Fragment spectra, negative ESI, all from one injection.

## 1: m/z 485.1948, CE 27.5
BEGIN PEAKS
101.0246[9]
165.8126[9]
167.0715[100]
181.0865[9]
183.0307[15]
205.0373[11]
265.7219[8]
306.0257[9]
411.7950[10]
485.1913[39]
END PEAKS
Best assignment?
Fragments with one fitting formula: 167.0715 C9H11O3-, 101.0246 C4H5O3-.

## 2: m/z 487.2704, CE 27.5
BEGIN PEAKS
123.0452[100] <C7H7O2->
487.2707[50] <C28H39O7- precursor>
END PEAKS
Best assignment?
C28H39O7-; most likely C28H40O7 as [M-H]-. No structure assigned.

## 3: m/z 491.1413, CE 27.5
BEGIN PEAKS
123.0451[5] <C7H7O2->
125.0245[12] <C6H5O3->
131.0351[4]
137.0611[5] <C8H9O2->
165.0557[3]
167.0350[55] <C8H7O4->
179.0350[6] <C9H7O4->
191.0351[4]
197.0455[6] <C9H9O5->
209.0457[100] <C10H9O5->
221.0462[6] <C11H9O5->
239.0561[27] <C11H11O6->
371.0987[49] <C16H19O10->
401.1096[14] <C17H21O11- (C3H6O3 lost)>
491.1403[20] <C20H27O14- precursor>
END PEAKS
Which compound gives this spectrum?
Tentatively CC(=O)c1c(OC2OC(CO)C(O)C(O)C2O)cc(O)c(C2OC(CO)C(O)C(O)C2O)c1O or a related isomer (C20H28O14, [M-H]-). Class: Organooxygen compounds.
Candidates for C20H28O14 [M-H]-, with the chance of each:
- CC(=O)c1c(OC2OC(CO)C(O)C(O)C2O)cc(O)c(C2OC(CO)C(O)C(O)C2O)c1O 0.15
- CC(=O)c1c(O)cc(OC2OC(CO)C(O)C(O)C2O)c(C2OC(CO)C(O)C(O)C2O)c1O (in silico) 0.03
- something else 0.82

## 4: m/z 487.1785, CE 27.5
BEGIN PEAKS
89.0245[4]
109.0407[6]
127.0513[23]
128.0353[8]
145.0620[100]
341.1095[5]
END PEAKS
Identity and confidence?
Tentative formulas, best first: C17H31N2O14- (100% of fragment height). Under C17H31N2O14-: main product ions: 341.1095 C12H21O11-, 145.0620 C5H9N2O3-, 128.0353 C5H6NO3-, 127.0513 C5H7N2O2-, 109.0407 C5H5N2O-.

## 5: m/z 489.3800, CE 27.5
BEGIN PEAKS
59.0139[100] <C2H3O2->
END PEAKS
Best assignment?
Best ion formula, uncertain: C27H53O7-.

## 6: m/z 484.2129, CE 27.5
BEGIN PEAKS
58.0297[6] <C2H4NO->
59.0137[8] <C2H3O2->
61.9883[19]
74.0247[18] <C2H4NO2->
86.0245[11] <C3H4NO2->
88.9880[10] <C2HO4->
99.0565[19] <C4H7N2O->
112.0404[3]
128.0352[51] <C5H6NO3->
135.0562[3]
143.0462[77] <C5H7N2O3->
146.0456[7] <C5H8NO4->
153.0671[4]
160.0074[17] <C5H6NO3S->
166.0984[3]
167.0464[6] <C7H7N2O3->
177.0342[7]
179.0459[14] <C8H7N2O3->
181.0872[21] <C10H13O3->
182.0906[15]
210.0883[17] <C9H12N3O3->
254.0786[12] <C10H12N3O5->
272.0898[22] <C10H14N3O6->
288.0656[9] <C10H14N3O5S->
306.0767[100] <C10H16N3O6S->
448.1692[6]
484.2096[21] <C22H34N3O7S- precursor>
END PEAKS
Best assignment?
Best ion formula, uncertain: C22H34N3O7S-. Class: Carboxylic acids and derivatives.

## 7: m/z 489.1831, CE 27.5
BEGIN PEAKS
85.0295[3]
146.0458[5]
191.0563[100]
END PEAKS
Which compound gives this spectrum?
Tentative formulas, best first: C19H29N4O11- (100% of fragment height).

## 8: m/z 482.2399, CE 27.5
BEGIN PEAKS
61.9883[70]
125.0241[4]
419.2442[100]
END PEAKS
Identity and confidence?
Tentative formulas, best first: C24H36NO9- (77% of fragment height).

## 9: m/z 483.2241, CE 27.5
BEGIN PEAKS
59.0139[100] <C2H3O2->
71.0137[8] <C3H3O2->
111.0088[14] <C5H3O3->
133.0655[3]
135.0816[6] <C9H11O->
165.0195[3]
213.0922[4]
223.1129[9] <C16H15O->
239.1077[8] <C16H15O2->
241.1243[7] <C16H17O2->
251.1077[11] <C17H15O2->
269.1191[16]
305.1396[78] <C17H21O5->
306.0532[3]
327.2172[6] <C18H31O5->
331.0457[7]
365.1625[12]
425.1790[4]
451.0816[6]
483.2238[11] <C24H35O10- precursor>
END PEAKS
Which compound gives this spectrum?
Best ion formula, uncertain: C24H35O10-.

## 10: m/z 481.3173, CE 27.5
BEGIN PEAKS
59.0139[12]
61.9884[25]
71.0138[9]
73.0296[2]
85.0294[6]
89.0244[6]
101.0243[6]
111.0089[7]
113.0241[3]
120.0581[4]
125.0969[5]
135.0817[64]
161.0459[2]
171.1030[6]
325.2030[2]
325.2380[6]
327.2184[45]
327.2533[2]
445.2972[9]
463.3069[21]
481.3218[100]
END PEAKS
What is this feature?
Neutral losses: H2O to 463.3069, 2 H2O to 445.2972. Fragments with one fitting formula: 171.1030 C9H15O3-, 135.0817 C9H11O-, 125.0969 C8H13O-, 113.0241 C5H5O3-, 111.0089 C5H3O3-, 101.0243 C4H5O3-, 89.0244 C3H5O3-, 85.0294 C4H5O2-, 71.0138 C3H3O2-, 59.0139 C2H3O2-. Tentative formulas, best first: C28H41N4O3- (98% of fragment height).

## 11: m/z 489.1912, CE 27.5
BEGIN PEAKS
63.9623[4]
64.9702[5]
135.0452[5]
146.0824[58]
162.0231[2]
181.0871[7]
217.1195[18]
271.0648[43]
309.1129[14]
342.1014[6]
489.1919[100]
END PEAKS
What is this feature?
Tentative formulas, best first: C21H33N2O9S- (95% of fragment height). The first would be C21H34N2O9S as [M-H]-. Under C21H33N2O9S-: peaks explained: 342.1014 C15H20NO6S-, 271.0648 C12H15O5S-, 217.1195 C9H17N2O4-, 181.0871 C10H13O3-, 146.0824 C6H12NO3-, 135.0452 C8H7O2-, 64.9702 HO2S-.

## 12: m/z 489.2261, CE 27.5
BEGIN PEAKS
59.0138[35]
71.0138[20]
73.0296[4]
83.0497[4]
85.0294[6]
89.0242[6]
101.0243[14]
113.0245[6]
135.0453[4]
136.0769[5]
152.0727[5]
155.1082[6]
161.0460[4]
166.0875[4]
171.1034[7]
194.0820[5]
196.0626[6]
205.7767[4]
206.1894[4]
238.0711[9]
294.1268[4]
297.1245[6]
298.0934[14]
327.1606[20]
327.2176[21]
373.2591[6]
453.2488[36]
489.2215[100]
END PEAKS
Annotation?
Neutral losses: HCl to 453.2488. Fragments with one fitting formula: 166.0875 C9H12NO2-, 161.0460 C6H9O5-, 155.1082 C9H15O2-, 136.0769 C8H10NO-, 113.0245 C5H5O3-, 101.0243 C4H5O3-, 89.0242 C3H5O3-, 85.0294 C4H5O2-, 73.0296 C3H5O2-, 71.0138 C3H3O2-, 59.0138 C2H3O2-. Possible markers: 113.0245 (hexuronic acid or hexose fragment), 89.0242 (lactate).

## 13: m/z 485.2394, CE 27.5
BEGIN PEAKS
60.9931[10] <CHO3->
88.9880[100] <C2HO4->
395.2437[26] <C22H35O6- (C2H2O4 lost)>
449.1642[3]
END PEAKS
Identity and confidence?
Best ion formula, uncertain: C24H37O10-.

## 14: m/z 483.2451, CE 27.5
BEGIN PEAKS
59.0138[38] <C2H3O2->
71.0137[21] <C3H3O2->
73.0296[16] <C3H5O2->
75.0087[9] <C2H3O3->
83.0137[8] <C4H3O2->
85.0296[13] <C4H5O2->
101.0245[45] <C4H5O3->
113.0244[21] <C5H5O3->
123.0450[7] <C7H7O2->
125.0244[10] <C6H5O3->
138.0327[18] <C7H6O3-•>
139.0400[8] <C7H7O3->
151.0399[7] <C8H7O3->
153.0558[62] <C8H9O3->
161.0455[7] <C6H9O5->
163.0037[8]
164.0112[9]
177.0192[9] <C9H5O4->
178.0267[8]
179.0349[8] <C9H7O4->
181.0870[29] <C10H13O3->
197.0456[31] <C9H9O5->
267.0662[12]
277.1656[23] <C13H25O6->
285.0766[10]
423.2240[100] <C19H35O10- (C2H4O2 lost)>
447.0719[8]
465.0844[25]
END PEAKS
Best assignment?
C21H39O12-; most likely C19H36O10 as [M+CH3COO]-. No structure assigned. Class: Fatty Acyls.
Candidates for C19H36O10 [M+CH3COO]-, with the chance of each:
- CCC(COC1OC(COC2OC(C)C(O)C(O)C2O)C(O)C(O)C1O)C(C)C 0.09
- CCCCCC(C)OC1OC(COC2OC(C)C(O)C(O)C2O)C(O)C(O)C1O (in silico) 0.05
- CC(C)OCC1CC(OCC2OC(OC(C)C)C(O)C(O)C2O)C(O)C(O)C1O 0.03
- something else 0.83

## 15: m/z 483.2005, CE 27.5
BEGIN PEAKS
59.0138[7] <C2H3O2->
71.0138[5] <C3H3O2->
89.0245[4] <C3H5O3->
101.0243[11] <C4H5O3->
167.0709[17] <C9H11O3->
447.2242[30] <C21H35O10- (HCl lost)>
483.2000[100] <C21H36ClO10- precursor>
END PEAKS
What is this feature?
Best ion formula, uncertain: C21H36ClO10-. Class: Prenol lipids.

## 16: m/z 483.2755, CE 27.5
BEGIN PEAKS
123.0452[100] <C7H7O2->
181.1602[8] <C12H21O->
225.1497[12] <C13H21O3->
451.3552[10]
483.2757[40] <C29H39O6- precursor>
END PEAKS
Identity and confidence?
Best ion formula, uncertain: C29H39O6-.

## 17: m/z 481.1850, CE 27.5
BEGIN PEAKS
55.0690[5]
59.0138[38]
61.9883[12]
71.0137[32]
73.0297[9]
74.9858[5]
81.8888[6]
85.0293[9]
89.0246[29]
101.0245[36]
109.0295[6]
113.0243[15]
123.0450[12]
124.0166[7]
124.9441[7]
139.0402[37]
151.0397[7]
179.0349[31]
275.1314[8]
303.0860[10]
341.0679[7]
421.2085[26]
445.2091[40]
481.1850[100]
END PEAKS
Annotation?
Neutral losses: HCl to 445.2091. Fragments with one fitting formula: 139.0402 C7H7O3-, 123.0450 C7H7O2-, 113.0243 C5H5O3-, 109.0295 C6H5O2-, 101.0245 C4H5O3-, 89.0246 C3H5O3-, 85.0293 C4H5O2-, 73.0297 C3H5O2-, 71.0137 C3H3O2-, 59.0138 C2H3O2-. Possible markers: 113.0243 (hexuronic acid or hexose fragment), 89.0246 (lactate).

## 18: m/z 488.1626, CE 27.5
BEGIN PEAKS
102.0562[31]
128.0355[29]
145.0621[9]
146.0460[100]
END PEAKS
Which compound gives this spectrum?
Fragments with one fitting formula: 146.0460 C5H8NO4-, 145.0621 C5H9N2O3-, 128.0355 C5H6NO3-, 102.0562 C4H8NO2-.

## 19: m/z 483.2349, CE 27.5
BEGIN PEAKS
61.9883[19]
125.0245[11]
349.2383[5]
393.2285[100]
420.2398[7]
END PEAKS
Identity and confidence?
Tentative formulas, best first: C23H35N2O9- (100% of fragment height). Under C23H35N2O9-: peaks explained: 393.2285 C22H33O6-, 349.2383 C21H33O4-, 125.0245 C6H5O3-.

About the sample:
Organism listed for the study: Taxus wallichiana var. chinensis
Mass spectrometer: Q Exactive
Project: Reference metabolome of Taxus wallichiana var. chinensis, several tissues, redundant spectra removed
